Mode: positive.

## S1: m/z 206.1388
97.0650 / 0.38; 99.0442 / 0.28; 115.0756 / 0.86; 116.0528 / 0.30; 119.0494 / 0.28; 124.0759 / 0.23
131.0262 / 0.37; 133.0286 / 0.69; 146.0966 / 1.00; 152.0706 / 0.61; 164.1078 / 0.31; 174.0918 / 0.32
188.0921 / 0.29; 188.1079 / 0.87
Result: Precursor loses C3H9NO2 to 115.0756. Fragments: 124.0759 C7H10NO+, 115.0756 C6H11O2+, 99.0442 C5H7O2+, 97.0650 C6H9O+. C9H20NO4+; most likely C9H19NO4 as [M+H]+. No structure assigned. Elutes at 2.9 min.

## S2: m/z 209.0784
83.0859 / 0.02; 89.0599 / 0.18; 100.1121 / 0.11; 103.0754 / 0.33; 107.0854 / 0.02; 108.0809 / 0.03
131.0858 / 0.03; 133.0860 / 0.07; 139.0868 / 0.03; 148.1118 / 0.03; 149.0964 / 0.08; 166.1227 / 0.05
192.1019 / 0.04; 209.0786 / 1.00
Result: C9H14NaO4+; most likely C9H14O4 as [M+Na]+. No structure assigned. Another ion of the same compound would help confirm this. (p = 0.83). Elutes at 3.0 min.

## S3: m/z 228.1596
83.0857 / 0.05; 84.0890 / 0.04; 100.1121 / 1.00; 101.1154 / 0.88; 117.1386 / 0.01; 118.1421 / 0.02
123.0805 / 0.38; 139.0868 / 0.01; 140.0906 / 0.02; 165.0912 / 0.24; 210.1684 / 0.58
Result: Ion formula C12H22NO3+; adduct and structure open. A better scan would help confirm this. (p = 0.90). Elutes at 3.0 min.

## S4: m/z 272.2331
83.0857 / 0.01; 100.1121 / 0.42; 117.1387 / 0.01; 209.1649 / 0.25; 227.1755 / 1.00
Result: Precursor loses C2H7N to 227.1755. Tentative composition C14H30N3O2+. A better scan would help confirm this. (p = 0.73). Elutes at 3.0 min.

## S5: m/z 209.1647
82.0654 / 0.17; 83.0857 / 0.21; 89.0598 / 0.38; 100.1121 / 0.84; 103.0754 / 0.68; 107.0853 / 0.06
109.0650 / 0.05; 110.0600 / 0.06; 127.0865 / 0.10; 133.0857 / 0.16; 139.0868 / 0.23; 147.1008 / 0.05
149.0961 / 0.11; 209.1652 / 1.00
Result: Ion formula C12H21N2O+; adduct and structure open. A better scan would help confirm this. (p = 0.94). Elutes at 3.0 min.

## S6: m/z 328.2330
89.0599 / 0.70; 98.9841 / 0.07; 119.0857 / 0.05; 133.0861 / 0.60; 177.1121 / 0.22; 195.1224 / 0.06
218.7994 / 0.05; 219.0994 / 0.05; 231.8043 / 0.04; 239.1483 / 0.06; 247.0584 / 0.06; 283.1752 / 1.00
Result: Precursor loses C2H7N to 283.1752. Main product ions: 283.1752 C12H27O7+, 177.1121 C8H17O4+, 133.0861 C6H13O3+, 89.0599 C4H9O2+. Tentatively CCOCCOCCOCCOCCOCCOCCO (C14H30O7, [M+NH4]+). Likely class: Organooxygen compounds. (p = 0.62). Elutes at 3.0 min.
Structure candidates for C14H30O7 [M+NH4]+, most likely first: CCOCCOCCOCCOCCOCCOCCO 0.62 | none of these 0.38

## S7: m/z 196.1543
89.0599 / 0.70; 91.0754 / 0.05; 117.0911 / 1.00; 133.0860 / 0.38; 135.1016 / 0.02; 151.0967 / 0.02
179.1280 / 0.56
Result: Precursor loses NH3 to 179.1280. Fragment formulas: 179.1280 C8H19O4+, 117.0911 C6H13O2+, 89.0599 C4H9O2+. Likely 2-[2-(2-Ethoxyethoxy)ethoxy]ethanol, CCOCCOCCOCCO (C8H18O4, [M+NH4]+). Likely class: Organooxygen compounds. (p = 0.74). Elutes at 3.1 min.
Structure candidates for C8H18O4 [M+NH4]+, most likely first: 2-[2-(2-Ethoxyethoxy)ethoxy]ethanol, CCOCCOCCOCCO 0.74 | none of these 0.26

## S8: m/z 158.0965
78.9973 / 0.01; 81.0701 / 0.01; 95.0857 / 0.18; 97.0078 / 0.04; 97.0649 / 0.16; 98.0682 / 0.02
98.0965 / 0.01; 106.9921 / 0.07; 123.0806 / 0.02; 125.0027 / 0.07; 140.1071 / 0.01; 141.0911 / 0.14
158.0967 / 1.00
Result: No confident formula. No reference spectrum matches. Elutes at 3.1 min.

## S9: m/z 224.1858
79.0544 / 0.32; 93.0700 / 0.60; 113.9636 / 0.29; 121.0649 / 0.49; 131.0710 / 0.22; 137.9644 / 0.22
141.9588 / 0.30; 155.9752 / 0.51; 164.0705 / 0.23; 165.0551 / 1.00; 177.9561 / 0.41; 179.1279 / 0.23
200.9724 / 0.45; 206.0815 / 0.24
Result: Precursor loses C2H7N to 179.1279. Tentative composition C10H26NO4+. Elutes at 3.1 min.

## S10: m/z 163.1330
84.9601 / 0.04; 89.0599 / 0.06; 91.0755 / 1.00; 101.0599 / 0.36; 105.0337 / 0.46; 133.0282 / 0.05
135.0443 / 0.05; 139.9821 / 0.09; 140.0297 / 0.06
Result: Peaks explained: 101.0599 C5H9O2+, 91.0755 C4H11O2+. C8H19O3+; most likely C8H18O3 as [M+H]+. No structure assigned. Likely class: Organooxygen compounds. (p = 0.84). Elutes at 3.1 min.

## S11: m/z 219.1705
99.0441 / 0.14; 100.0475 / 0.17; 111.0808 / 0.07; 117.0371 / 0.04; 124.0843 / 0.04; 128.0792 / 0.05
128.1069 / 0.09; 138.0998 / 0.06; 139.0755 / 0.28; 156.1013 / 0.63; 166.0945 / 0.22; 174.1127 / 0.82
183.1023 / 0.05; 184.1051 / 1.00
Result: Precursor loses C2H7N to 174.1127. Fragment formulas: 174.1127 C8H16NO3+, 156.1013 C8H14NO2+, 128.1069 C7H14NO+, 111.0808 C7H11O+, 99.0441 C5H7O2+. C10H23N2O3+; most likely C10H19NO3 as [M+NH4]+. No structure assigned. Elutes at 3.2 min.

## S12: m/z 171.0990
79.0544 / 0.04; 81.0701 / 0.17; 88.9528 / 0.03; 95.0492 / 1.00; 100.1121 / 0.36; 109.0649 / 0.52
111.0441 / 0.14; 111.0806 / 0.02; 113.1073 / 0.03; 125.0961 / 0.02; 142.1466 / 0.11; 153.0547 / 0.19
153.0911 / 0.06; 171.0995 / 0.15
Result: Ion formula C7H16NaO3+; adduct and structure open. Another ion of the same compound would help confirm this. Elutes at 3.3 min.

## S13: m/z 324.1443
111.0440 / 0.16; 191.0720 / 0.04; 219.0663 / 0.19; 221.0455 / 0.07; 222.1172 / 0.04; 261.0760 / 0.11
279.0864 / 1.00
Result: Precursor loses C2H7N to 279.0864. Main product ions: 279.0864 C14H15O6+, 261.0760 C14H13O5+, 111.0440 C6H7O2+. Tentative composition C16H22NO6+. (p = 0.83). Elutes at 3.3 min.

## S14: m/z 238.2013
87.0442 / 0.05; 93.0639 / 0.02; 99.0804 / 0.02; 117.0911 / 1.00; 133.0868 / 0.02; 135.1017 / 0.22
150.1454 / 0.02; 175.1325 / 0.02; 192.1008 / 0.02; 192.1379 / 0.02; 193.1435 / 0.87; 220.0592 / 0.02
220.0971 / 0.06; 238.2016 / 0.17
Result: Precursor loses C2H7N to 193.1435. Assigned ions: 193.1435 C9H21O4+, 135.1017 C6H15O3+, 117.0911 C6H13O2+, 87.0442 C4H7O2+. Tentative composition C11H28NO4+. Likely class: Organooxygen compounds. (p = 0.67). Elutes at 3.3 min.
Structure candidates for C11H24O4 [M+NH4]+, most likely first: 1-[1-(1-ethoxypropan-2-yloxy)propan-2-yloxy]propan-2-ol, CCOCC(C)OCC(C)OCC(C)O 0.13 | 3-[3-(3-ethoxypropoxy)propoxy]propan-1-ol, CCOCCCOCCCOCCCO 0.05 | none of these 0.82

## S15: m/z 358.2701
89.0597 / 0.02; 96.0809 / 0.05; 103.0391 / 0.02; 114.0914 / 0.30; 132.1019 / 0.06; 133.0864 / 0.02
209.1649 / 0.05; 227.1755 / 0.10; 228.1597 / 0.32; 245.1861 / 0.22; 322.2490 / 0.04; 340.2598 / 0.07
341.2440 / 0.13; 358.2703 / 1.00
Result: Precursor loses NH3 to 341.2440, H2O to 340.2598, 2 H2O to 322.2490. Main product ions: 341.2440 C18H33N2O4+, 245.1861 C12H25N2O3+, 228.1597 C12H22NO3+, 114.0914 C6H12NO+. Likely 6-[6-(6-aminohexanoylamino)hexanoylamino]hexanoic acid, NCCCCCC(=O)NCCCCCC(=O)NCCCCCC(=O)O (C18H35N3O4, [M+H]+). (p = 0.71). Elutes at 3.3 min.
Structure candidates for C18H35N3O4 [M+H]+, most likely first: 6-[6-(6-aminohexanoylamino)hexanoylamino]hexanoic acid, NCCCCCC(=O)NCCCCCC(=O)NCCCCCC(=O)O 0.71 | none of these 0.29

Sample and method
Source given for the study: environmental samples
Acquired on: Q Exactive
Sample: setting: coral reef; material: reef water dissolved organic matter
Data set: Moorea2021 Diel PearlJam Recharge
